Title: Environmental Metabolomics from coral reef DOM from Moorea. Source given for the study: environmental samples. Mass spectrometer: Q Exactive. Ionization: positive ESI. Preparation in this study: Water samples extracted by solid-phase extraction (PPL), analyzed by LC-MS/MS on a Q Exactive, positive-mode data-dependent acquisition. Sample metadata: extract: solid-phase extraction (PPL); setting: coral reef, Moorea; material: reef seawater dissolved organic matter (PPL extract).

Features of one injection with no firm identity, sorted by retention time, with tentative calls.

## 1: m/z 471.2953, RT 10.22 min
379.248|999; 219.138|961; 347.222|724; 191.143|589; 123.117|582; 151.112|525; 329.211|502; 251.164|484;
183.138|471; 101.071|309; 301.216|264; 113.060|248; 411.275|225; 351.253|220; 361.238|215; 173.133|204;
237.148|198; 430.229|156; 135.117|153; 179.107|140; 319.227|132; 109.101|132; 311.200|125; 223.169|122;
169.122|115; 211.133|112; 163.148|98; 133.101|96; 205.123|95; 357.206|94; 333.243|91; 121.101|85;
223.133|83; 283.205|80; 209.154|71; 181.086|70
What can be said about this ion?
Neutral losses: C2H4O2 to 411.275. Likely formula C25H42O8 ([M+H]+, ion C25H43O8+).

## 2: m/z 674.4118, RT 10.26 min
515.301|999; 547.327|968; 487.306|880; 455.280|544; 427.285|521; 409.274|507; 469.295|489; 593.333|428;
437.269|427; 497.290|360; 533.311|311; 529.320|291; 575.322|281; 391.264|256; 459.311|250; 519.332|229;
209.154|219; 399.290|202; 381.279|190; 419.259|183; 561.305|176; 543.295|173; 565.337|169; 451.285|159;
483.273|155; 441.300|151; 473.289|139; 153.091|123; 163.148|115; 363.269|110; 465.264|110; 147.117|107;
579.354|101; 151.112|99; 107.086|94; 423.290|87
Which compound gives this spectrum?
By mass alone: 163.148 C12H19+, 147.117 C11H15+, 107.086 C8H11+. No confident formula. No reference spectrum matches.

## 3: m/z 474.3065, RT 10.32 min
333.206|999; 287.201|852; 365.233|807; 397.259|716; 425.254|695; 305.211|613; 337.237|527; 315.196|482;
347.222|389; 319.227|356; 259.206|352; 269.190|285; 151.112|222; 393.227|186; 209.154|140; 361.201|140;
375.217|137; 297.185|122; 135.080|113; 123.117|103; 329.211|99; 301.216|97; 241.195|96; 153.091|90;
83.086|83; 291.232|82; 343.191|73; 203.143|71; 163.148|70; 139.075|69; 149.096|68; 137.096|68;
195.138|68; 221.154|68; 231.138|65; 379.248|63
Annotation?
Ion formula probably C24H44NO8+.

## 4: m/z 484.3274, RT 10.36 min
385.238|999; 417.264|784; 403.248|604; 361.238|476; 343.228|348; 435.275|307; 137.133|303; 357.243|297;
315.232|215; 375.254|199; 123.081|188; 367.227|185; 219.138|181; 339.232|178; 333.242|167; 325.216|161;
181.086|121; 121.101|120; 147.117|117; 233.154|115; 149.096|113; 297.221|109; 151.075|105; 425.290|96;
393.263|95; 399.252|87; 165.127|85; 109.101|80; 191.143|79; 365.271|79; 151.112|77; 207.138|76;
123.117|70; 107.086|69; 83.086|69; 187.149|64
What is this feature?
Ion formula probably C26H46NO7+.

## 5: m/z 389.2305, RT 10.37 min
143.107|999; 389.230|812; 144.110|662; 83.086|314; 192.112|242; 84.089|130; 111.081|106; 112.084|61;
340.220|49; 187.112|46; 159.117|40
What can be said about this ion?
Fragments: 187.112 C13H15O+, 143.107 C8H15O2+, 111.081 C7H11O+, 83.086 C6H11+. Ion formula probably C21H34NaO5+.

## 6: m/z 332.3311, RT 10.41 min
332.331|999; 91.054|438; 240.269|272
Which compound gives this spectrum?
Tentatively Benzyl-dimethyl-tetradecylammonium, CCCCCCCCCCCCCC[N+](C)(C)Cc1ccccc1 or a related isomer (C23H42N, [M]+). Likely class: Benzene and substituted derivatives.
Chance of each structure: Benzyl-dimethyl-tetradecylammonium, CCCCCCCCCCCCCC[N+](C)(C)Cc1ccccc1 as [M]+: 0.62 | Piptamine(antibiotic), CCCCCCCCCCCCCCCN(C)Cc1ccccc1 as [M+H]+: 0.05 | N-benzylhexadecan-1-amine, CCCCCCCCCCCCCCCCNCc1ccccc1 as [M+H]+: 0.04 | none of these: 0.29

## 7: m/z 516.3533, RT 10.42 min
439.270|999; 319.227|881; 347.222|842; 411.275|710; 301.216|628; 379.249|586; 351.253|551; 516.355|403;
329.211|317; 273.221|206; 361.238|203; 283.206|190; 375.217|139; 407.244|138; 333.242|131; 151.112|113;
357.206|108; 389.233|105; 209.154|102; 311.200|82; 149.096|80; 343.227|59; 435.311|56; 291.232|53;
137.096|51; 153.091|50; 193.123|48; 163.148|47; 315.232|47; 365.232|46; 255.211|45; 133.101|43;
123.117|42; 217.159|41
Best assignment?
The ion is C27H50NO8+. A better scan would help confirm this. Some main peaks are unassigned, so the spectrum may be mixed.

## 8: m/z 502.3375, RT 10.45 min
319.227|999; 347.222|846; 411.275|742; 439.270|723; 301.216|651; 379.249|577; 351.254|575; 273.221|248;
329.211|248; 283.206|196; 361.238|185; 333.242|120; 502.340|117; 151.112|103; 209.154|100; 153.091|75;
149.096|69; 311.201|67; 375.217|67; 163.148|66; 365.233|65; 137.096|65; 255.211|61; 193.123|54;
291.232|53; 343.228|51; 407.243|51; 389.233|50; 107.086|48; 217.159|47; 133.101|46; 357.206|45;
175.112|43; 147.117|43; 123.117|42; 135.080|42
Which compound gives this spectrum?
Neutral losses: C3H9NO2 to 411.275. The ion is C26H48NO8+. A better scan would help confirm this. Some main peaks are unassigned, so the spectrum may be mixed.

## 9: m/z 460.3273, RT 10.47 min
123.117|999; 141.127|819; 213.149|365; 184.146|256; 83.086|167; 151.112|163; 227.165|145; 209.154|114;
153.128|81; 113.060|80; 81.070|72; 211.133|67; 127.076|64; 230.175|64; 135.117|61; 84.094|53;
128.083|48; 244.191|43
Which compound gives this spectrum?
Assigned ions: 213.149 C12H21O3+, 141.127 C9H17O+. Ion formula probably C24H46NO7+.

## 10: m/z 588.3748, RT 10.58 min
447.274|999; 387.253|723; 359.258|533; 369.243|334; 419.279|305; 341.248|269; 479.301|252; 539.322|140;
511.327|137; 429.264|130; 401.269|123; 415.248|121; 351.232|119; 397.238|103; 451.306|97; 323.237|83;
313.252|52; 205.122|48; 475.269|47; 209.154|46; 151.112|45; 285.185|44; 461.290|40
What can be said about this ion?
Likely formula C30H50O10 ([M+NH4]+, ion C30H54NO10+). Some main peaks are unassigned, so the spectrum may be mixed.

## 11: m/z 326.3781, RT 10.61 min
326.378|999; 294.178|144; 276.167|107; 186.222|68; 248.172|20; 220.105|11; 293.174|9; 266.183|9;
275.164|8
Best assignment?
Ion formula probably C22H48N+.

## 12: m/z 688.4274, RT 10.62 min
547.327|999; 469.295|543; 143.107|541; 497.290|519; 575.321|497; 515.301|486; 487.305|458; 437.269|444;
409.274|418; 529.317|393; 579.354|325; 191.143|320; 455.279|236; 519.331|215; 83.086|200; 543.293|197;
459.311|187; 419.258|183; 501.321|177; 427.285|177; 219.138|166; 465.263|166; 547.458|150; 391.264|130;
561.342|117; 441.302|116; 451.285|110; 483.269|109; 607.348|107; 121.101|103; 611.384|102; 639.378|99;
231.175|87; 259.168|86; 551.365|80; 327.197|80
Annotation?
By mass alone: 143.107 C8H15O2+, 83.086 C6H11+. No confident formula. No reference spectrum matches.

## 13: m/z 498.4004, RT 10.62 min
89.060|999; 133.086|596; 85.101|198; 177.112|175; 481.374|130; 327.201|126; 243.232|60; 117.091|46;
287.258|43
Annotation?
Neutral losses: NH3 to 481.374. Main product ions: 133.086 C6H13O3+, 89.060 C4H9O2+. Tentatively CCCCCCCCCCCOCCOCCOCCOCCOCCOCCOCCO or a related isomer (C25H52O8, [M+NH4]+). Likely class: Organooxygen compounds.
Chance of each structure for C25H52O8 [M+NH4]+: CCCCCCCCCCCOCCOCCOCCOCCOCCOCCOCCO: 0.56 | none of these: 0.44

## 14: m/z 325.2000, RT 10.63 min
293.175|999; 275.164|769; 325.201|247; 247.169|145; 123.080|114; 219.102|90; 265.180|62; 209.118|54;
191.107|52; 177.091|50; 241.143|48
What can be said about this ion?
Neutral losses: CH4O to 293.175. By mass alone: 123.080 C8H11O+. Formula candidates: C18H29O5+ 0.83. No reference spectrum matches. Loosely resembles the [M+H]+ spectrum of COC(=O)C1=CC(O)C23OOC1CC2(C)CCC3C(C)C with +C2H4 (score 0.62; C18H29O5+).

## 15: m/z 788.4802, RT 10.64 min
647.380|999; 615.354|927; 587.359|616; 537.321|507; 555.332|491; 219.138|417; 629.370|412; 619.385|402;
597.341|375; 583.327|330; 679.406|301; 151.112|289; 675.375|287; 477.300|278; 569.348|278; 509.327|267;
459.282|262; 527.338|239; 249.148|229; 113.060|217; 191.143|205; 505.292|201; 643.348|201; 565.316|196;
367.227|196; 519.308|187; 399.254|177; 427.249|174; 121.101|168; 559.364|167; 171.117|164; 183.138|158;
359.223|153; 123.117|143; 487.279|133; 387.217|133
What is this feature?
By mass alone: 171.117 C13H15+, 113.060 C6H9O2+. No confident formula. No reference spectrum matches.
